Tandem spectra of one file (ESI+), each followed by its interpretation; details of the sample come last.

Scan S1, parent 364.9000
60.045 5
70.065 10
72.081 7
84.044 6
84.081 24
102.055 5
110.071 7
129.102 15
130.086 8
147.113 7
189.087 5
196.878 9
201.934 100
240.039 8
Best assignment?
Fragments with one fitting formula: 147.113 C6H15N2O2+, 130.086 C6H12NO2+, 110.071 C5H8N3+, 84.081 C5H10N+, 84.044 C4H6NO+, 72.081 C4H10N+, 70.065 C4H8N+. Often a marker: 84.081 (lysine or pipecolate immonium); isomers are possible. No formula scored well. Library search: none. Observed at 0.2 min.

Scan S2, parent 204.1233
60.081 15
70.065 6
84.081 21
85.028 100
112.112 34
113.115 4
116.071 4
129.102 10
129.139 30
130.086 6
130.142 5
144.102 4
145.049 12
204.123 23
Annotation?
[M]+ of C9H18NO4; a weak lead is Acetylcarnitine, CC(=O)OC(CC(=O)O)C[N+](C)(C)C or something close to it. Confidence 0.69. Observed at 0.3 min.
Ranked candidates for C9H18NO4 [M+H]+: Acetylcarnitine, CC(=O)OC(CC(=O)O)C[N+](C)(C)C 0.30; not listed 0.70
Assigned peaks: 60.081 C3H10N+ (loss of C6H8O4); 70.065 C4H8N+ (loss of C5H10O4); 84.081 C5H10N+ (loss of C4H8O4); 85.028 C4H5O2+ (loss of C5H13NO2); 112.112 C7H14N+ (loss of C2H4O4); 130.086 C6H12NO2+ (loss of C3H6O2); 145.049 C6H9O4+ (loss of C3H9N); 204.123 precursor

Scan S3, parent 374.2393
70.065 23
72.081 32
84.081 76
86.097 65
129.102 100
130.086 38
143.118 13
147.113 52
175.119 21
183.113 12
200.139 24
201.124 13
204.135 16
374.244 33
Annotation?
[M+H]+ of C16H31N5O5; a weak lead is asparagylleucyllysine, CC(C)CC(NC(=O)C(N)CC(N)=O)C(=O)NC(CCCCN)C(=O)O or something close to it. Confidence 0.52. Observed at 0.3 min.
Ranked candidates for C16H31N5O5 [M+H]+: asparagylleucyllysine, CC(C)CC(NC(=O)C(N)CC(N)=O)C(=O)NC(CCCCN)C(=O)O 0.21; asparagylisoleucyllysine, CCC(C)C(NC(=O)C(N)CC(N)=O)C(=O)NC(CCCCN)C(=O)O 0.07; not listed 0.72
Assigned peaks: 70.065 C4H8N+; 72.081 C4H10N+; 84.081 C5H10N+; 86.097 C5H12N+; 130.086 C6H12NO2+; 143.118 C7H15N2O+; 147.113 C6H15N2O2+; 175.119 C6H15N4O2+ (loss of C10H17NO3); 183.113 C9H15N2O2+ (loss of C7H17N3O3); 200.139 C9H18N3O2+ (loss of C7H14N2O3); 201.124 C9H17N2O3+ (loss of C7H15N3O2); 204.135 C8H18N3O3+ (loss of C8H14N2O2); 374.244 precursor

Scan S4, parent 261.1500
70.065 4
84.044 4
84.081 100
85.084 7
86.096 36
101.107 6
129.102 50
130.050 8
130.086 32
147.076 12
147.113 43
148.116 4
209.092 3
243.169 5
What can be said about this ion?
No formula scored well. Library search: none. Observed at 0.3 min.

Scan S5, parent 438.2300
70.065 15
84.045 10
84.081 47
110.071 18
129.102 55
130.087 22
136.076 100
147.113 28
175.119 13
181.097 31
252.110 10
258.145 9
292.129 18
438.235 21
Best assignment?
Fragments with one fitting formula: 147.113 C6H15N2O2+, 136.076 C8H10NO+, 130.087 C6H12NO2+, 110.071 C5H8N3+, 84.081 C5H10N+, 84.045 C4H6NO+, 70.065 C4H8N+. Often a marker: 136.076 (tyrosine immonium), 110.071 (histidine immonium), 84.081 (lysine or pipecolate immonium); isomers are possible. No formula scored well. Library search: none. Observed at 0.3 min.

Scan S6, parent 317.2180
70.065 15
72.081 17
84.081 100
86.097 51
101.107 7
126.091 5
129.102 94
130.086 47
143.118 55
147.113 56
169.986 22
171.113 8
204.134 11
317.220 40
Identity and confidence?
[M+H]+ of C14H28N4O4; a weak lead is isoleucylglycyllysine, CCC(C)C(N)C(=O)NCC(=O)NC(CCCCN)C(=O)O or something close to it. Class: Polypeptides. Confidence 0.51. Observed at 0.3 min.
Ranked candidates for C14H28N4O4 [M+H]+: leucylglycyllysine, CC(C)CC(N)C(=O)NCC(=O)NC(CCCCN)C(=O)O 0.09; isoleucylglycyllysine, CCC(C)C(N)C(=O)NCC(=O)NC(CCCCN)C(=O)O 0.07; glycylisoleucyllysine, CCC(C)C(NC(=O)CN)C(=O)NC(CCCCN)C(=O)O 0.04; not listed 0.80
Assigned peaks: 70.065 C4H8N+; 72.081 C4H10N+; 84.081 C5H10N+; 86.097 C5H12N+; 101.107 C5H13N2+; 126.091 C7H12NO+ (loss of C7H17N3O3); 130.086 C6H12NO2+ (loss of C8H17N3O2); 143.118 C7H15N2O+ (loss of C7H14N2O3); 147.113 C6H15N2O2+ (loss of C8H14N2O2); 171.113 C8H15N2O2+ (loss of C6H14N2O2); 204.134 C8H18N3O3+ (loss of C6H11NO); 317.220 precursor

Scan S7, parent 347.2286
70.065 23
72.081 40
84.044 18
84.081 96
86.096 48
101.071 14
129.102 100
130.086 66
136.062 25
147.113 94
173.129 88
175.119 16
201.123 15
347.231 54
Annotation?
[M+H]+ of C15H30N4O5; a weak lead is serylisoleucyllysine, CCC(C)C(NC(=O)C(N)CO)C(=O)NC(CCCCN)C(=O)O or something close to it. Class: Polypeptides. Confidence 0.52. Observed at 0.3 min.
Ranked candidates for C15H30N4O5 [M+H]+: isoleucylseryllysine, CCC(C)C(N)C(=O)NC(CO)C(=O)NC(CCCCN)C(=O)O 0.13; Leu-Ser-Lys, CC(C)CC(N)C(=O)NC(CO)C(=O)NC(CCCCN)C(=O)O 0.09; serylisoleucyllysine, CCC(C)C(NC(=O)C(N)CO)C(=O)NC(CCCCN)C(=O)O 0.06; serylleucyllysine, CC(C)CC(NC(=O)C(N)CO)C(=O)NC(CCCCN)C(=O)O 0.05; not listed 0.67
Assigned peaks: 70.065 C4H8N+; 72.081 C4H10N+; 84.044 C4H6NO+; 84.081 C5H10N+; 86.096 C5H12N+; 101.071 C4H9N2O+; 130.086 C6H12NO2+; 147.113 C6H15N2O2+; 173.129 C8H17N2O2+ (loss of C7H14N2O3); 175.119 C6H15N4O2+ (loss of C9H16O3); 201.123 C9H17N2O3+ (loss of C6H14N2O2); 347.231 precursor

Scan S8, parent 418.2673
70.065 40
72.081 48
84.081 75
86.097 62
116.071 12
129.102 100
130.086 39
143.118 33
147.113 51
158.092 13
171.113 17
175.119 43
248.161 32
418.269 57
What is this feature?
Fragments with one fitting formula: 171.113 C8H15N2O2+, 158.092 C6H12N3O2+, 147.113 C6H15N2O2+, 143.118 C7H15N2O+, 130.086 C6H12NO2+, 116.071 C5H10NO2+, 86.097 C5H12N+, 84.081 C5H10N+, 72.081 C4H10N+, 70.065 C4H8N+. Often a marker: 86.097 (leucine or isoleucine immonium), 84.081 (lysine or pipecolate immonium), 70.065 (proline immonium); isomers are possible. No formula scored well. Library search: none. Observed at 0.3 min.

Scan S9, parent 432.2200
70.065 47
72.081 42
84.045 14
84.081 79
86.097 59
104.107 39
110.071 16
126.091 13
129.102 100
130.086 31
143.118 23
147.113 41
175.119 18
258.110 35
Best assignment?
Fragments with one fitting formula: 147.113 C6H15N2O2+, 143.118 C7H15N2O+, 130.086 C6H12NO2+, 126.091 C7H12NO+, 110.071 C5H8N3+, 104.107 C5H14NO+, 86.097 C5H12N+, 84.081 C5H10N+, 84.045 C4H6NO+, 72.081 C4H10N+, 70.065 C4H8N+. Often a marker: 110.071 (histidine immonium), 104.107 (choline), 86.097 (leucine or isoleucine immonium); isomers are possible. No formula scored well. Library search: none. Observed at 0.3 min.

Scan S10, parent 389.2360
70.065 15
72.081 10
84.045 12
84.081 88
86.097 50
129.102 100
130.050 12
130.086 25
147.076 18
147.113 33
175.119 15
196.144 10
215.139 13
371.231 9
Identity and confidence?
Fragments with one fitting formula: 147.113 C6H15N2O2+, 147.076 C5H11N2O3+, 130.086 C6H12NO2+, 130.050 C5H8NO3+, 86.097 C5H12N+, 84.081 C5H10N+, 84.045 C4H6NO+, 72.081 C4H10N+, 70.065 C4H8N+. Often a marker: 86.097 (leucine or isoleucine immonium), 84.081 (lysine or pipecolate immonium); isomers are possible. No formula scored well. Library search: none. Observed at 0.3 min.

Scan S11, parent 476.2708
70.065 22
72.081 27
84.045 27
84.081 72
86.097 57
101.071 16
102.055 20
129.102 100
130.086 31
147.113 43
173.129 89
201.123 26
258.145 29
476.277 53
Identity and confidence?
Fragments with one fitting formula: 173.129 C8H17N2O2+, 147.113 C6H15N2O2+, 130.086 C6H12NO2+, 102.055 C4H8NO2+, 101.071 C4H9N2O+, 86.097 C5H12N+, 84.081 C5H10N+, 84.045 C4H6NO+, 72.081 C4H10N+, 70.065 C4H8N+. Often a marker: 86.097 (leucine or isoleucine immonium), 84.081 (lysine or pipecolate immonium), 84.045 (glutamate or glutamine fragment); isomers are possible. Candidate ion formulas, none certain: C20H38N5O8+ (score 0.16, explains 100%). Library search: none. Observed at 0.3 min.

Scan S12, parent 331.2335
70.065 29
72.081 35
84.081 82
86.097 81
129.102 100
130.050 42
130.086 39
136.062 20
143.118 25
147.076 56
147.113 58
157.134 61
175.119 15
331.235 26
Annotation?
[M+H]+ of C15H30N4O4; a weak lead is alanylisoleucyllysine, CCC(C)C(NC(=O)C(C)N)C(=O)NC(CCCCN)C(=O)O or something close to it. Class: Polypeptides. Confidence 0.51. Observed at 0.3 min.
Ranked candidates for C15H30N4O4 [M+H]+: alanylisoleucyllysine, CCC(C)C(NC(=O)C(C)N)C(=O)NC(CCCCN)C(=O)O 0.08; alanylleucyllysine, CC(C)CC(NC(=O)C(C)N)C(=O)NC(CCCCN)C(=O)O 0.06; not listed 0.86
Assigned peaks: 70.065 C4H8N+; 72.081 C4H10N+; 84.081 C5H10N+; 86.097 C5H12N+; 130.050 C5H8NO3+; 130.086 C6H12NO2+; 143.118 C7H15N2O+ (loss of C8H16N2O3); 147.076 C5H11N2O3+ (loss of C10H20N2O); 147.113 C6H15N2O2+ (loss of C9H16N2O2); 157.134 C8H17N2O+ (loss of C7H14N2O3); 175.119 C6H15N4O2+ (loss of C9H16O2); 331.235 precursor

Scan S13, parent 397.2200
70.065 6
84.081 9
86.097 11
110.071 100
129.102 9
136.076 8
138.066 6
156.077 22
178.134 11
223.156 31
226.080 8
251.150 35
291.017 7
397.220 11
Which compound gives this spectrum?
[M+H]+ of C17H28N6O5; a weak lead is CC(C)CC(NC(=O)C(N)Cc1cnc[nH]1)C(=O)NC(CCC(N)=O)C(=O)O or something close to it. Confidence 0.51. Observed at 0.3 min.
Ranked candidates for C17H28N6O5 [M+H]+: CC(C)CC(NC(=O)C(N)Cc1cnc[nH]1)C(=O)NC(CCC(N)=O)C(=O)O 0.06; CCC(C)C(NC(=O)C(N)Cc1cnc[nH]1)C(=O)NC(CCC(N)=O)C(=O)O 0.04; not listed 0.90
Assigned peaks: 70.065 C4H8N+; 84.081 C5H10N+; 86.097 C5H12N+; 110.071 C5H8N3+; 136.076 C8H10NO+; 138.066 C6H8N3O+; 156.077 C6H10N3O2+; 178.134 C10H16N3+; 223.156 C11H19N4O+ (loss of C6H10N2O4); 251.150 C12H19N4O2+ (loss of C5H10N2O3); 397.220 precursor

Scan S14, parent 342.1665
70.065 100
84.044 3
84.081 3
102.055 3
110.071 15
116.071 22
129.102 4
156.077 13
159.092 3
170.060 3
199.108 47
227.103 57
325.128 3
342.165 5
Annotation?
[M+H]+ of C15H23N3O6; probably Pro-Glu-Pro, O=C(O)CCC(NC(=O)C1CCCN1)C(=O)N1CCCC1C(=O)O or a near isomer. Class: Polypeptides. Confidence 0.73. Observed at 0.3 min.
Ranked candidates for C15H23N3O6 [M+H]+: Pro-Glu-Pro, O=C(O)CCC(NC(=O)C1CCCN1)C(=O)N1CCCC1C(=O)O 0.73; not listed 0.27
Assigned peaks: 70.065 C4H8N+; 110.071 C5H8N3+; 116.071 C5H10NO2+; 156.077 C6H10N3O2+ (loss of C9H14O4); 199.108 C9H15N2O3+ (loss of C6H9NO3); 227.103 C10H15N2O4+ (loss of C5H9NO2); 342.165 precursor

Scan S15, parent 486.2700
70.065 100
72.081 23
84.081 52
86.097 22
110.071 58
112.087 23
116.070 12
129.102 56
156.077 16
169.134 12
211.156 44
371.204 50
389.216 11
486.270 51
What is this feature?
Ion formula probably C25H36N5O5+. Another ion of the same compound would help confirm this. Confidence 0.80. Observed at 0.3 min.
Assigned peaks: 70.065 C4H8N+; 72.081 C4H10N+; 84.081 C5H10N+; 86.097 C5H12N+; 110.071 C5H8N3+; 112.087 C5H10N3+; 116.070 C5H10NO2+; 156.077 C6H10N3O2+; 169.134 C9H17N2O+; 211.156 C10H19N4O+; 486.270 precursor

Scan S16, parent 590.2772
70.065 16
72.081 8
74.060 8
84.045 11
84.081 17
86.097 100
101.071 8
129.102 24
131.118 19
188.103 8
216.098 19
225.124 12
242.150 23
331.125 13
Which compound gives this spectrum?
Fragments with one fitting formula: 131.118 C6H15N2O+, 101.071 C4H9N2O+, 86.097 C5H12N+, 84.081 C5H10N+, 84.045 C4H6NO+, 74.060 C3H8NO+, 72.081 C4H10N+, 70.065 C4H8N+. Often a marker: 86.097 (leucine or isoleucine immonium), 84.081 (lysine or pipecolate immonium), 70.065 (proline immonium); isomers are possible. No formula scored well. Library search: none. Observed at 0.4 min.

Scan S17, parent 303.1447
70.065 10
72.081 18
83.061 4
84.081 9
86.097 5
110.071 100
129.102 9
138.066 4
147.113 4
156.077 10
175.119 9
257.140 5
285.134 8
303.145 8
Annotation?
[M+H]+ of C15H18N4O3; a weak lead is Histidinyl-Phenylalanine, NC(Cc1cnc[nH]1)C(=O)NC(Cc1ccccc1)C(=O)O or something close to it. Class: Carboxylic acids and derivatives. Confidence 0.52. Observed at 0.4 min.
Ranked candidates for C15H18N4O3 [M+H]+: Histidinyl-Phenylalanine, NC(Cc1cnc[nH]1)C(=O)NC(Cc1ccccc1)C(=O)O 0.34; Phe-his, NC(Cc1ccccc1)C(=O)NC(Cc1cnc[nH]1)C(=O)O 0.05; not listed 0.61
Assigned peaks: 70.065 C4H8N+; 72.081 C4H10N+; 83.061 C4H7N2+; 84.081 C5H10N+; 86.097 C5H12N+; 110.071 C5H8N3+ (loss of C10H11NO3); 138.066 C6H8N3O+ (loss of C9H11NO2); 156.077 C6H10N3O2+ (loss of C9H9NO); 257.140 C14H17N4O+ (loss of CH2O2); 285.134 C15H17N4O2+ (loss of H2O); 303.145 precursor

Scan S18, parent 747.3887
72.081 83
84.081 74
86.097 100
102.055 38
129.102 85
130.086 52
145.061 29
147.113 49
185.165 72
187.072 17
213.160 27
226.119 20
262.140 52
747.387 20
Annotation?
[M+H]+ of C31H54N8O13; a weak lead is CC(C)CC(NC(=O)C(N)C(C)C)C(=O)NC(CO)C(=O)NCC(=O)NC(CCC(=O)O)C(=O)NC(CC(=O)O)C(=O)NC(CCCCN)C(=O)O or something close to it. Confidence 0.52. Observed at 0.4 min.
Ranked candidates for C31H54N8O13 [M+H]+: CC(C)CC(NC(=O)C(N)C(C)C)C(=O)NC(CO)C(=O)NCC(=O)NC(CCC(=O)O)C(=O)NC(CC(=O)O)C(=O)NC(CCCCN)C(=O)O 0.33; not listed 0.67
Assigned peaks: 72.081 C4H10N+; 84.081 C5H10N+; 86.097 C5H12N+; 102.055 C4H8NO2+; 130.086 C6H12NO2+; 145.061 C5H9N2O3+; 147.113 C6H15N2O2+; 185.165 C10H21N2O+; 187.072 C7H11N2O4+; 213.160 C11H21N2O2+; 226.119 C10H16N3O3+; 747.387 precursor

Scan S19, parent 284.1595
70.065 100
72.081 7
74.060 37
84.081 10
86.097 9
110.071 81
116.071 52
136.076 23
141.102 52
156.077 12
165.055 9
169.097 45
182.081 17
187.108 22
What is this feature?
[M+H]+ of C13H21N3O4; a weak lead is Pro-Ala-Pro, CC(NC(=O)C1CCCN1)C(=O)N1CCCC1C(=O)O or something close to it. Class: Polypeptides. Confidence 0.65. Observed at 0.4 min.
Ranked candidates for C13H21N3O4 [M+H]+: Pro-Ala-Pro, CC(NC(=O)C1CCCN1)C(=O)N1CCCC1C(=O)O 0.65; not listed 0.35
Assigned peaks: 70.065 C4H8N+; 72.081 C4H10N+; 74.060 C3H8NO+; 84.081 C5H10N+; 86.097 C5H12N+ (loss of C8H10N2O4); 110.071 C5H8N3+ (loss of C8H14O4); 116.071 C5H10NO2+ (loss of C8H12N2O2); 136.076 C8H10NO+ (loss of C5H12N2O3); 141.102 C7H13N2O+ (loss of C6H9NO3); 156.077 C6H10N3O2+ (loss of C7H12O2); 165.055 C9H9O3+ (loss of C4H13N3O); 169.097 C8H13N2O2+ (loss of C5H9NO2); 182.081 C9H12NO3+ (loss of C4H10N2O); 187.108 C8H15N2O3+ (loss of C5H7NO)

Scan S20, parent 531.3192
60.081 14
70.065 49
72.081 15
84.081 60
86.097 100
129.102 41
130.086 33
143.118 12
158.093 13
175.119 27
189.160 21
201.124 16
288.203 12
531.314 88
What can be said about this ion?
Fragments with one fitting formula: 143.118 C7H15N2O+, 130.086 C6H12NO2+, 86.097 C5H12N+, 84.081 C5H10N+, 72.081 C4H10N+, 70.065 C4H8N+, 60.081 C3H10N+. Often a marker: 86.097 (leucine or isoleucine immonium), 84.081 (lysine or pipecolate immonium), 70.065 (proline immonium); isomers are possible. No formula scored well. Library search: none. Observed at 0.4 min.

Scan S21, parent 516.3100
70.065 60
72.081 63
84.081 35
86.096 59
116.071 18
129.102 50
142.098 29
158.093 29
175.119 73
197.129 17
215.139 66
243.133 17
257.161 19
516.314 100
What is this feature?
Fragments with one fitting formula: 158.093 C6H12N3O2+, 142.098 C6H12N3O+, 116.071 C5H10NO2+, 86.096 C5H12N+, 84.081 C5H10N+, 72.081 C4H10N+, 70.065 C4H8N+. Often a marker: 86.096 (leucine or isoleucine immonium), 84.081 (lysine or pipecolate immonium), 70.065 (proline immonium); isomers are possible. No formula scored well. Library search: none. Observed at 0.4 min.

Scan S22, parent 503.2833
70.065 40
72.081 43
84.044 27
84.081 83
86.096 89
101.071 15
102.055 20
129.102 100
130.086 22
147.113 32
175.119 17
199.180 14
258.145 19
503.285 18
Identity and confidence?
Fragments with one fitting formula: 147.113 C6H15N2O2+, 130.086 C6H12NO2+, 102.055 C4H8NO2+, 101.071 C4H9N2O+, 86.096 C5H12N+, 84.081 C5H10N+, 84.044 C4H6NO+, 72.081 C4H10N+, 70.065 C4H8N+. Often a marker: 86.096 (leucine or isoleucine immonium), 84.081 (lysine or pipecolate immonium), 84.044 (glutamate or glutamine fragment); isomers are possible. No formula scored well. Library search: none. Observed at 0.4 min.

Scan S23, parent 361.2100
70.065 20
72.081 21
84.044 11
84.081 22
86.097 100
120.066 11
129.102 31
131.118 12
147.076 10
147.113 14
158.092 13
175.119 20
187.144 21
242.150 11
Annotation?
[M+H]+ of C15H28N4O6; a weak lead is Leu-Gln-Thr, CC(C)CC(N)C(=O)NC(CCC(N)=O)C(=O)NC(C(=O)O)C(C)O or something close to it. Confidence 0.52. Observed at 0.4 min.
Ranked candidates for C15H28N4O6 [M+H]+: Leu-Gln-Thr, CC(C)CC(N)C(=O)NC(CCC(N)=O)C(=O)NC(C(=O)O)C(C)O 0.33; Leu-Thr-Gln, CC(C)CC(N)C(=O)NC(C(=O)NC(CCC(N)=O)C(=O)O)C(C)O 0.05; Ile-Gln-Thr, CCC(C)C(N)C(=O)NC(CCC(N)=O)C(=O)NC(C(=O)O)C(C)O 0.05; not listed 0.57
Assigned peaks: 70.065 C4H8N+; 72.081 C4H10N+; 84.044 C4H6NO+; 84.081 C5H10N+; 86.097 C5H12N+; 120.066 C4H10NO3+; 131.118 C6H15N2O+; 147.076 C5H11N2O3+; 147.113 C6H15N2O2+; 158.092 C6H12N3O2+; 175.119 C6H15N4O2+ (loss of C9H14O4); 187.144 C9H19N2O2+ (loss of C6H10N2O4); 242.150 C11H20N3O3+ (loss of C4H9NO3)

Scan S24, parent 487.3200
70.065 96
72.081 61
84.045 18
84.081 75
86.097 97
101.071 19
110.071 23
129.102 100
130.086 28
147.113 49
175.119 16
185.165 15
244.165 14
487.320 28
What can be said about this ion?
Fragments with one fitting formula: 147.113 C6H15N2O2+, 130.086 C6H12NO2+, 110.071 C5H8N3+, 101.071 C4H9N2O+, 86.097 C5H12N+, 84.081 C5H10N+, 84.045 C4H6NO+, 72.081 C4H10N+, 70.065 C4H8N+. Often a marker: 110.071 (histidine immonium), 86.097 (leucine or isoleucine immonium), 84.081 (lysine or pipecolate immonium); isomers are possible. No formula scored well. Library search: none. Observed at 0.4 min.

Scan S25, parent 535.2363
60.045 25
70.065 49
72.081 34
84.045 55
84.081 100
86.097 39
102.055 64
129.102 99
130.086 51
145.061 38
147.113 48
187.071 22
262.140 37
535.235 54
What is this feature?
Ion formula C20H35N6O11+; adduct and structure open. This scan alone may not settle the call. Confidence 0.94. Observed at 0.4 min.
Assigned peaks: 60.045 C2H6NO+; 70.065 C4H8N+; 72.081 C4H10N+; 84.045 C4H6NO+; 84.081 C5H10N+; 86.097 C5H12N+; 102.055 C4H8NO2+; 130.086 C6H12NO2+; 145.061 C5H9N2O3+; 147.113 C6H15N2O2+; 187.071 C7H11N2O4+; 262.140 C10H20N3O5+; 535.235 precursor

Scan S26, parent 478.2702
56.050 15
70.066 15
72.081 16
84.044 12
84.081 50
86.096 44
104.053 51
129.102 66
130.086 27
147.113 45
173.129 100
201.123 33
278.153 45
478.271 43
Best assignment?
C20H40N5O6S+; most likely C20H39N5O6S as [M+H]+. No structure assigned. Class: Polypeptides. Confidence 0.85. Observed at 0.5 min.
Ranked candidates for C20H39N5O6S [M+H]+: CCC(C)C(NC(=O)C(N)CO)C(=O)NC(CCSC)C(=O)NC(CCCCN)C(=O)O (in silico) 0.06; CSCCC(NC(=O)C(CC(C)C)NC(=O)C(N)CO)C(=O)NC(CCCCN)C(=O)O (in silico) 0.04; not listed 0.90
Assigned peaks: 56.050 C3H6N+; 70.066 C4H8N+; 72.081 C4H10N+; 84.044 C4H6NO+; 84.081 C5H10N+; 86.096 C5H12N+; 104.053 C4H10NS+; 130.086 C6H12NO2+; 147.113 C6H15N2O2+; 173.129 C8H17N2O2+; 201.123 C9H17N2O3+; 278.153 C11H24N3O3S+; 478.271 precursor

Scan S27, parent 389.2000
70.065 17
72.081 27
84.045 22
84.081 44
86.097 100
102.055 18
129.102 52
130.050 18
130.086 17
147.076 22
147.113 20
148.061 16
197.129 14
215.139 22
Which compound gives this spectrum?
Fragments with one fitting formula: 147.113 C6H15N2O2+, 147.076 C5H11N2O3+, 130.086 C6H12NO2+, 130.050 C5H8NO3+, 102.055 C4H8NO2+, 86.097 C5H12N+, 84.081 C5H10N+, 84.045 C4H6NO+, 72.081 C4H10N+, 70.065 C4H8N+. Often a marker: 86.097 (leucine or isoleucine immonium), 84.081 (lysine or pipecolate immonium), 84.045 (glutamate or glutamine fragment); isomers are possible. No formula scored well. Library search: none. Observed at 0.5 min.

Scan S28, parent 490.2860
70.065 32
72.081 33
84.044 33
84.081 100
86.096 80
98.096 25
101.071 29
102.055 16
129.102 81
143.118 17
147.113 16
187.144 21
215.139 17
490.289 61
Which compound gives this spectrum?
C21H40N5O8+; most likely C21H39N5O8 as [M+H]+. No structure assigned. Confidence 0.84. Observed at 0.5 min.
Assigned peaks: 70.065 C4H8N+; 72.081 C4H10N+; 84.044 C4H6NO+; 84.081 C5H10N+; 86.096 C5H12N+; 98.096 C6H12N+; 101.071 C4H9N2O+; 102.055 C4H8NO2+; 143.118 C7H15N2O+; 147.113 C6H15N2O2+; 187.144 C9H19N2O2+; 215.139 C10H19N2O3+; 490.289 precursor

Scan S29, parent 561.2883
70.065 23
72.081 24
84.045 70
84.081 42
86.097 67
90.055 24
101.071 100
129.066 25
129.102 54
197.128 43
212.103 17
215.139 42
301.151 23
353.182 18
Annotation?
C23H41N6O10+; most likely C23H40N6O10 as [M+H]+. No structure assigned. Confidence 0.89. Observed at 0.5 min.
Assigned peaks: 70.065 C4H8N+; 72.081 C4H10N+; 84.045 C4H6NO+; 84.081 C5H10N+; 86.097 C5H12N+; 90.055 C3H8NO2+; 101.071 C4H9N2O+; 129.066 C5H9N2O2+; 197.128 C10H17N2O2+; 212.103 C9H14N3O3+; 215.139 C10H19N2O3+

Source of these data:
Organism or sample type: Mus musculus
Mass spectrometer: Q Exactive
Preparation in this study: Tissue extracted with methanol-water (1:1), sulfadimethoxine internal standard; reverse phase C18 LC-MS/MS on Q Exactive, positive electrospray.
Extract: methanol-water (1:1)
Material: jejunum
Method: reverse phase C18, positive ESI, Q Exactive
Title: ABX 3D Mouse Plates 1-16
Keywords: 3DMouse
